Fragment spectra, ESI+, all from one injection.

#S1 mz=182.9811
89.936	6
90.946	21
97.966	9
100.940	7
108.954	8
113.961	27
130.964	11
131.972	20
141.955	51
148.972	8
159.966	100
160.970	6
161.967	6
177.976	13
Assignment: Reads as inorganic or metal-containing ion. Confidence 0.80. tR 605 s.

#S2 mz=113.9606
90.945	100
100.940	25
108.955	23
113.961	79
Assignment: Reads as inorganic or metal-containing ion. Confidence 0.80. tR 606 s.

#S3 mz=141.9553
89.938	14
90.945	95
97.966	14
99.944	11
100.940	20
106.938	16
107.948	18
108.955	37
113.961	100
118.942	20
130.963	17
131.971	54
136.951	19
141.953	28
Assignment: Reads as inorganic or metal-containing ion. Confidence 0.80. tR 608 s.

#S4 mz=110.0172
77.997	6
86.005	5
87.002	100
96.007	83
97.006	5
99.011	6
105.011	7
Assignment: Probably not a sample metabolite as such: magnesium adduct ion, MgC2H7O2Na+. Confidence 0.81. tR 609 s.

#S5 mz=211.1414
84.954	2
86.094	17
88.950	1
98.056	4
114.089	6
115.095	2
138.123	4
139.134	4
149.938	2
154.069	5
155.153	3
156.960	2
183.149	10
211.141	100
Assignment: Low-mass fragments fit 155.153 C9H19N2+. tR 612 s.

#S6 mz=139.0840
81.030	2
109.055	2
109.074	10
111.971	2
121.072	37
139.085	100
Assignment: Formula candidates: C5H12N2NaO+ 0.11. Mass differences fit H2O to 121.072, CH2O to 109.074. tR 614 s.

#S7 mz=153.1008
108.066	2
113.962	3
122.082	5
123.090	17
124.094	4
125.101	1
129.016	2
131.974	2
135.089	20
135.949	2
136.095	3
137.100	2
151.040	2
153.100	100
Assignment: The ion is C8H13N2O+. This scan alone may not settle the call. tR 617 s.

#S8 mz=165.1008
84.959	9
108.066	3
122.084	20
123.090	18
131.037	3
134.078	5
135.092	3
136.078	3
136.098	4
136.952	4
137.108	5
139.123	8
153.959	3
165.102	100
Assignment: Tentative composition C9H13N2O+. This scan alone may not settle the call. tR 620 s.

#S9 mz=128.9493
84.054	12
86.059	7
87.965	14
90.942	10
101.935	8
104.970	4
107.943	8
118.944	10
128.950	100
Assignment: Tentative composition C2H3Cl2O2+. This scan alone may not settle the call. tR 620 s.

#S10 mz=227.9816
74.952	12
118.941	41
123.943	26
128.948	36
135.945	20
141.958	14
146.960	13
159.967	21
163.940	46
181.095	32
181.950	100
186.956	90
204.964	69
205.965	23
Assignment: Reads as inorganic or metal-containing ion. Confidence 0.80. tR 622 s.

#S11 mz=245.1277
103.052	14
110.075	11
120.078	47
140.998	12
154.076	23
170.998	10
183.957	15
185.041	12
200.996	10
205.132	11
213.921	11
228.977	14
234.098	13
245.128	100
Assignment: The ion is C14H17N2O2+. This scan alone may not settle the call. Some main peaks are unassigned, so the spectrum may be mixed. tR 624 s.

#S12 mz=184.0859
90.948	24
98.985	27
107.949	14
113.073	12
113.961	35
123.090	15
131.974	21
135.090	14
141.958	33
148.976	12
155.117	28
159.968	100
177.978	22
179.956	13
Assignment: Reads as inorganic or metal-containing ion. This scan alone may not settle the call. Confidence 0.78. tR 632 s.

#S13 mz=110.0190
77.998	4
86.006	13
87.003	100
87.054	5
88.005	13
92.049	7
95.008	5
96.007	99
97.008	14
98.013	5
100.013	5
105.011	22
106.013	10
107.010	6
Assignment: Probably not a sample metabolite as such: magnesium adduct ion, MgC2H7O2Na+. This scan alone may not settle the call. Confidence 0.80. tR 635 s.

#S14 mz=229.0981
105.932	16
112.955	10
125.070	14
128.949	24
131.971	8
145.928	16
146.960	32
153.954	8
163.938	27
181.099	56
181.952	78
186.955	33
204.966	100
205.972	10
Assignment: Tentative composition C10H17N2O2S+. The call may need more than this one scan. Some main peaks are unassigned, so the spectrum may be mixed. tR 635 s.

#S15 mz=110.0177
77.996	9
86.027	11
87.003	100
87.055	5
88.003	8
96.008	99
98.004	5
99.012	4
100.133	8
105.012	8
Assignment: Probably not a sample metabolite as such: magnesium adduct ion, MgC2H7O2Na+. Confidence 0.81. tR 640 s.

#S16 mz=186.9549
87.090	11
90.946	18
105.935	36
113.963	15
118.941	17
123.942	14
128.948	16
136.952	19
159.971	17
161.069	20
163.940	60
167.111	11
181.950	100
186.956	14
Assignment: Tentative composition C4H5Cl2O4+. This scan alone may not settle the call. Some main peaks are unassigned, so the spectrum may be mixed. tR 642 s.

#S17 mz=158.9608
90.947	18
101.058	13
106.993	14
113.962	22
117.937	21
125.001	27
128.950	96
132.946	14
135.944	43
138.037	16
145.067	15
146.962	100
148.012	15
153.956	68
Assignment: Reads as inorganic or metal-containing ion. This scan alone may not settle the call. Confidence 0.77. tR 647 s.

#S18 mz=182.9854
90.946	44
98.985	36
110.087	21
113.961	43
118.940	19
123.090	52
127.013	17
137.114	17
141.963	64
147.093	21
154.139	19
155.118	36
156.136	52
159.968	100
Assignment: Reads as inorganic or metal-containing ion. This scan alone may not settle the call. Confidence 0.78. tR 650 s.

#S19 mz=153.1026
80.047	1
107.062	1
108.075	1
110.083	1
120.067	1
122.083	3
123.091	21	C7H11N2+ (loss of CH2O)
124.093	1
134.065	1
135.064	1
135.092	16	C8H11N2+ (loss of H2O)
136.092	1
153.103	100	C8H13N2O+ (precursor)
Assignment: Ion C8H13N2O+, likely [M+H]+ of C8H12N2O; structure open. This scan alone may not settle the call. Confidence 0.76. tR 650 s.
Structure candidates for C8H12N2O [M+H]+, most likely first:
- 4% CCc1cnc(CCO)cn1 (in silico)
- 4% CCc1cncc(CCO)n1 (in silico)
- 4% Cc1cnc(CCO)c(C)n1 (in silico)
- 88% other

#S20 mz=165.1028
84.960	3
122.085	13
123.093	8	C7H11N2+ (loss of C2H2O)
135.088	3
137.084	2
137.108	3	C8H13N2+ (loss of CO)
139.088	2
139.125	5
142.018	2
145.930	2
146.054	2
147.092	5	C9H11N2+ (loss of H2O)
149.107	5
165.103	100	C9H13N2O+ (precursor)
Assignment: Ion C9H13N2O+, likely [M+H]+ of C9H12N2O; structure open. Confidence 0.81. tR 652 s.
Structure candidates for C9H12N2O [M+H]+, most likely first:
- 5% Cc1cnc(CC2CO2)c(C)n1 (in silico)
- 4% Cc1ncc(CC2CO2)nc1C (in silico)
- 3% CCc1nc(C)cnc1C1CO1 (in silico)
- 88% other

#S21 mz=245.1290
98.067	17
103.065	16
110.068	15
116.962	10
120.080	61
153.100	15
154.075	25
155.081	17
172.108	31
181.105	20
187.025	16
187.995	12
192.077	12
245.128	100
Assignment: [M+H]+ of C14H16N2O2; a weak lead is cyclo(L-Phe-D-Pro), O=C1NC(Cc2ccccc2)C(=O)N2CCCC12 or something close to it. tR 656 s.

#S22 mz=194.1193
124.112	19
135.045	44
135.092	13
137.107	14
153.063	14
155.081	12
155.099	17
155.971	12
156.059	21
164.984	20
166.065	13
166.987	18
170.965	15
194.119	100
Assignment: Tentative composition C11H16NO2+. This scan alone may not settle the call. Some main peaks are unassigned, so the spectrum may be mixed. tR 662 s.

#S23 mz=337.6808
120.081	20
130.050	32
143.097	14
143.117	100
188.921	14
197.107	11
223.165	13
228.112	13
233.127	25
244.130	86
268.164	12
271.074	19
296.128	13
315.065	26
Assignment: Low-mass fragments fit 120.081 C8H10N+. Commonly read as 120.081 (phenylalanine immonium), though other structures fit. tR 667 s.

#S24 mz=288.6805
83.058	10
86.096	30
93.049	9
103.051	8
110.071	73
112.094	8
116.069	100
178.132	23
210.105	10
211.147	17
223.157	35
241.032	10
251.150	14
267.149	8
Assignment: Low-mass fragments fit 86.096 C5H12N+. Commonly read as 86.096 (leucine or isoleucine immonium), though other structures fit. tR 668 s.

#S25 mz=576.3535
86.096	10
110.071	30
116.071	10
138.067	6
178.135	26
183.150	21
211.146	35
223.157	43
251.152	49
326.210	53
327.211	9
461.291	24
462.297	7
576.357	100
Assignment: Low-mass fragments fit 116.071 C5H10NO2+, 86.096 C5H12N+. Commonly read as 86.096 (leucine or isoleucine immonium), though other structures fit. tR 671 s.

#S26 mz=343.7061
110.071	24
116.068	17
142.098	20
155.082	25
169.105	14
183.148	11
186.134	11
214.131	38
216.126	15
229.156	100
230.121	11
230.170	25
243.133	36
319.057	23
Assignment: Unassigned. tR 672 s.

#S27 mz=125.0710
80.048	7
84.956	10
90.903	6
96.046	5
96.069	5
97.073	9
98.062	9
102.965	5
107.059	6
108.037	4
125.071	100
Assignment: Tentative composition C6H9N2O+. tR 679 s.

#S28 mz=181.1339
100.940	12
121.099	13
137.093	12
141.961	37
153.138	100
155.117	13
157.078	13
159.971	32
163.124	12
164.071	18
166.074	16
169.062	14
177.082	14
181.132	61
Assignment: Tentative composition C10H17N2O+. tR 679 s.

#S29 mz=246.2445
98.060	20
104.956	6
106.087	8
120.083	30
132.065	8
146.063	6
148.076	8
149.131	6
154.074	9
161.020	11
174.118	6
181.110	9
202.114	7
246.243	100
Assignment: The ion is C14H32NO2+. This scan alone may not settle the call. tR 683 s.

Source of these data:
Source given for the study: Escherichia coli
Instrument: maXis 4G
Study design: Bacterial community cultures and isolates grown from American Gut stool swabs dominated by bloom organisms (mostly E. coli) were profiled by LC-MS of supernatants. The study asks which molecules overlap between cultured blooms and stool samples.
Extract: solid-phase extraction, methanol eluate
Material: culture supernatant
Medium: tryptic soy broth
Dataset: AMG Bloom Attack
Accession: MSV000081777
